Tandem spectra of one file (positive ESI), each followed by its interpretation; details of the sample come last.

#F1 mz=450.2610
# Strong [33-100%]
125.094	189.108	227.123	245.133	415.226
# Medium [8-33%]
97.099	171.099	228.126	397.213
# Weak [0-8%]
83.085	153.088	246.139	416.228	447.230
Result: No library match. Formula: undetermined. Losses from the precursor: H2O + NH3 to 415.226. By mass alone: 83.085 C6H11+. RT 294 s.

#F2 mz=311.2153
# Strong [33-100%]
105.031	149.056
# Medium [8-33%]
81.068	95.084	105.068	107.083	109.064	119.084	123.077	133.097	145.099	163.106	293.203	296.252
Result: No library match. Formula: undetermined. Losses from the precursor: H2O to 293.203. By mass alone: 163.106 C6H15N2O3+. RT 295 s.

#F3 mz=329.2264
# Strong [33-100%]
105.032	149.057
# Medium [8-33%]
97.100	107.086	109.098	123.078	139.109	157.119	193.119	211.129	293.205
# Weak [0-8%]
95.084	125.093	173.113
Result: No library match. Formula: undetermined. Losses from the precursor: 2 H2O to 293.205. By mass alone: 97.100 C7H13+. RT 298 s.

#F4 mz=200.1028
# Strong [33-100%]
109.049
# Medium [8-33%]
106.064 [C7H8N+ (loss of CH6N2O3)]	107.072 [C4H11O3+ (loss of C4H3N3)]	108.043 [C6H6NO+ (loss of C2H8N2O2)]	200.103 [C8H14N3O3+ (precursor)]
# Weak [0-8%]
110.053	115.051
Result: Best ion formula, uncertain: C8H14N3O3+. A better scan would help confirm this. (p = 0.76). RT 306 s.

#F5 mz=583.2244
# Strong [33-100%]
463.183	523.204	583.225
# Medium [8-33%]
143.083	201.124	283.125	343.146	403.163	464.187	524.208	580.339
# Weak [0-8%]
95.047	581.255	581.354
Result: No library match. Formula: undetermined. Losses from the precursor: C2H4O2 to 523.204, C6H12O6 to 403.163. RT 306 s.

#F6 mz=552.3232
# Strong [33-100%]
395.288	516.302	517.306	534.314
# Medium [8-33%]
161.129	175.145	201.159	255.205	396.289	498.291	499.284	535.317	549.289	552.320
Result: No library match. Formula: undetermined. Losses from the precursor: H2O to 534.314, 2 H2O to 516.302, 3 H2O to 498.291. RT 313 s.

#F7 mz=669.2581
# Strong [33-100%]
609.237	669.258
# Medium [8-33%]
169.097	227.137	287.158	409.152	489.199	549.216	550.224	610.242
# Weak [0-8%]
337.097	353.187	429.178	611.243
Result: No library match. Formula: undetermined. Losses from the precursor: C2H4O2 to 609.237, C6H12O6 to 489.199. RT 319 s.

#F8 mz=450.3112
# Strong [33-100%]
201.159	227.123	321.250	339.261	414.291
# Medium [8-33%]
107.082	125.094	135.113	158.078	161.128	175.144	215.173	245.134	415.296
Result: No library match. Formula: undetermined. Losses from the precursor: 2 H2O to 414.291. RT 319 s.

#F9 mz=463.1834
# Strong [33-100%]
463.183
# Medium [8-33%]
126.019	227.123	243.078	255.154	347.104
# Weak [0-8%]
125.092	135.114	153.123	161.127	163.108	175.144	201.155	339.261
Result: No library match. Formula: undetermined. RT 323 s.

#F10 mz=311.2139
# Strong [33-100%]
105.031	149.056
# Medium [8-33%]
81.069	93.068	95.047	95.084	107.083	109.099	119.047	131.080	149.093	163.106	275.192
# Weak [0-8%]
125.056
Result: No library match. Formula: undetermined. By mass alone: 163.106 C6H15N2O3+. RT 328 s.

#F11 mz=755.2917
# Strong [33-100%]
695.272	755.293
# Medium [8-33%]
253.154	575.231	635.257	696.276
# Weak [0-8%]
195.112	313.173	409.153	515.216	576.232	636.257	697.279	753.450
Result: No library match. Formula: undetermined. Losses from the precursor: C2H4O2 to 695.272, C6H12O6 to 575.231. RT 332 s.

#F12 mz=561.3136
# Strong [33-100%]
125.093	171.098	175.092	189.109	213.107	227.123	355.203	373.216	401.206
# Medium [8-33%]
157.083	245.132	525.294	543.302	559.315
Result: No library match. Formula: undetermined. Losses from the precursor: H2O to 543.302, 2 H2O to 525.294. RT 333 s.

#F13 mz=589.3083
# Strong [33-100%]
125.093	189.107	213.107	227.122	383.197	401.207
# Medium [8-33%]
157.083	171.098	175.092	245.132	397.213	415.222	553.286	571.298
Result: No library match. Formula: undetermined. Losses from the precursor: H2O to 571.298, 2 H2O to 553.286. RT 338 s.

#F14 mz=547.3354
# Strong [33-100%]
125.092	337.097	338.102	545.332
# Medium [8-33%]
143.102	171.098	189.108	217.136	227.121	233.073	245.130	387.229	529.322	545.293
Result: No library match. Formula: undetermined. Losses from the precursor: H2O to 529.322. RT 339 s.

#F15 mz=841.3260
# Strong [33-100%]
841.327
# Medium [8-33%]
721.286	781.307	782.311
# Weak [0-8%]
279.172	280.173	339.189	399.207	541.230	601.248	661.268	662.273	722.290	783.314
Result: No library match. Formula: undetermined. Losses from the precursor: C2H4O2 to 781.307, C6H12O6 to 661.268. RT 343 s.

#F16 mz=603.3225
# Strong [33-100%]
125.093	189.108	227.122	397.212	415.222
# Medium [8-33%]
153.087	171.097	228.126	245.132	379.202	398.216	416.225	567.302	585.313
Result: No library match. Formula: undetermined. Losses from the precursor: H2O to 585.313, 2 H2O to 567.302. RT 351 s.

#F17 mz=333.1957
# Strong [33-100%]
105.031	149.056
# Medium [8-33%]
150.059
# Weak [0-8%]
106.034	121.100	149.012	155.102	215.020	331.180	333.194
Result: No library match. Tentative formulas, best first: C14H29N4O3S+ (89% of fragment height). RT 356 s.

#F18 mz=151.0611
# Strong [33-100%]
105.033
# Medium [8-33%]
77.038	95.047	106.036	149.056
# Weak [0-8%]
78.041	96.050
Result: Likely formula C6H6N4O ([M+H]+, ion C6H7N4O+). A better scan would help confirm this. (p = 0.84). RT 361 s.

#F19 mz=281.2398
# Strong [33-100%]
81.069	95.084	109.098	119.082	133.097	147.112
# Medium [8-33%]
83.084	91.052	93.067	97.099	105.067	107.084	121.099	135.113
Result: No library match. Formula: undetermined. RT 365 s.

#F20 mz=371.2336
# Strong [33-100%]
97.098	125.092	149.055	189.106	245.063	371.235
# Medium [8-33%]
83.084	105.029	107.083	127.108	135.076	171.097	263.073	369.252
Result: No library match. Formula: undetermined. By mass alone: 83.084 C6H11+. RT 370 s.

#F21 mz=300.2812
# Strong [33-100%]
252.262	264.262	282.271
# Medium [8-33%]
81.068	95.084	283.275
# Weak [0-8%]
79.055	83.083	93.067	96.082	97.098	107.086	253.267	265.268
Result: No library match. Formula: undetermined. Losses from the precursor: H2O to 282.271, 2 H2O to 264.262. RT 377 s.

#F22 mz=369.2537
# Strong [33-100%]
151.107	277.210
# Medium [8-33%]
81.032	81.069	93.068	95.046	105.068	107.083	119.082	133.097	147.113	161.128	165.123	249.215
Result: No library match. Formula: undetermined. RT 385 s.

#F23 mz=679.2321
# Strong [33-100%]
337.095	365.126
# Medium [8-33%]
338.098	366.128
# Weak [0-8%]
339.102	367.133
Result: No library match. Tentative formulas, best first: C43H35O8+ (100% of fragment height). RT 395 s.

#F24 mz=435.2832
# Strong [33-100%]
155.066 [C3H11N2O5+]
# Medium [8-33%]
89.057	111.041	145.117	156.070	157.081	163.128	266.274
# Weak [0-8%]
83.047 [C3H8NaO+]	107.068	127.072 [C5H12NaO2+]	173.077 [C6H14NaO4+]	217.101	317.187
Result: Best ion formula, uncertain: C22H40N2NaO5+. Another ion of the same compound would help confirm this. (p = 0.54). RT 400 s.

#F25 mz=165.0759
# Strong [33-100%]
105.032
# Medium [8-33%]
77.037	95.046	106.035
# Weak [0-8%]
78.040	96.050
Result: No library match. Tentative formulas, best first: C7H9N4O+ (73% of fragment height). RT 409 s.

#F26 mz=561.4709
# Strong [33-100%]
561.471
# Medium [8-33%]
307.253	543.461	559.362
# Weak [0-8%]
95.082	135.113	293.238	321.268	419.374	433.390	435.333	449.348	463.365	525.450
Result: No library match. Formula: undetermined. Losses from the precursor: H2O to 543.461, 2 H2O to 525.450. RT 410 s.

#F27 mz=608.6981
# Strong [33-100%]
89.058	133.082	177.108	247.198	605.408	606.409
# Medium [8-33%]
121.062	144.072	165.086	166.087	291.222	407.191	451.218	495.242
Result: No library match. Formula: undetermined. By mass alone: 89.058 C4H9O2+. Possible markers: 89.058 (polyethylene glycol unit). RT 413 s.

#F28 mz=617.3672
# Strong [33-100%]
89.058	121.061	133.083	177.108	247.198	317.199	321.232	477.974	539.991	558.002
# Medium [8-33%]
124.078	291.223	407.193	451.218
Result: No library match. Formula: undetermined. By mass alone: 124.078 C7H10NO+. RT 413 s.

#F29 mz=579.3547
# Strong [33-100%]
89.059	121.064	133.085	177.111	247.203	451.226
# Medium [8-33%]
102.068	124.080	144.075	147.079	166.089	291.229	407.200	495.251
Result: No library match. Formula: undetermined. By mass alone: 89.059 C4H9O2+. Possible markers: 89.059 (polyethylene glycol unit). RT 415 s.

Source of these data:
Sample origin: Homo sapiens
Mass spectrometer: maXis
Preparation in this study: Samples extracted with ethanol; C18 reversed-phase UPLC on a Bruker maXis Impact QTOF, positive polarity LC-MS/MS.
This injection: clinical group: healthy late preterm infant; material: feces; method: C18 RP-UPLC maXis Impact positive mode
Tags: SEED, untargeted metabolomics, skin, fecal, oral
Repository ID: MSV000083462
